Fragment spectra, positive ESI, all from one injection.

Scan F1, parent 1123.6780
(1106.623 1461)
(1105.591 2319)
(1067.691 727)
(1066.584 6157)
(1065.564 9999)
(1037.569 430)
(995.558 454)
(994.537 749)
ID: Best ion formula, uncertain: C60H92N8NaO11+. This scan alone may not settle the call. Some main peaks are unassigned, so the spectrum may be mixed. It comes off at 3250 s. Energy setting: 35.

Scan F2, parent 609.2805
(592.320 438)
(591.246 597)
(578.388 705)
(577.244 2148)
(449.323 1998)
(448.191 9408) = C30H26NO3+
(436.171 1426)
(398.239 2040)
(397.206 9999)
(395.222 1992) = C25H31O4+
(368.197 1091)
(365.237 1208)
(236.177 803)
(195.068 1770)
ID: Tentatively Reserpine, COC(=O)C1C2CC3c4[nH]c5cc(OC)ccc5c4CCN3CC2CC(OC(=O)c2cc(OC)c(OC)c(OC)c2)C1OC (C33H40N2O9, [M+H]+). Estimated probability 0.56. It comes off at 3250 s. Energy setting: 35.
Possible structures for C33H40N2O9 [M+H]+ (probability): Reserpine, COC(=O)C1C2CC3c4[nH]c5cc(OC)ccc5c4CCN3CC2CC(OC(=O)c2cc(OC)c(OC)c(OC)c2)C1OC, p=0.56; Methoserpidine, COC(=O)C1C2CC3c4[nH]c5ccc(OC)cc5c4CCN3CC2CC(OC(=O)c2cc(OC)c(OC)c(OC)c2)C1OC, p=0.19; not listed, p=0.25

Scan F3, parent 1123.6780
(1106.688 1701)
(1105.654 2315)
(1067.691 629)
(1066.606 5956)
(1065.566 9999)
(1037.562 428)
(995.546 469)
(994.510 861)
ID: Best ion formula, uncertain: C60H92N8NaO11+. This scan alone may not settle the call. Some main peaks are unassigned, so the spectrum may be mixed. It comes off at 3252 s. Energy setting: 35.

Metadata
Study organism: Cucurbita maxima
Mass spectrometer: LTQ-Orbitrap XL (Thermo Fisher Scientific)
This injection: treatment: raw; tissue: fruit; organism: Cucurbita maxima; isolate: KDRI2022_SE67_CM0001
Data set: LC-MS analysis of boiled squash
Accession: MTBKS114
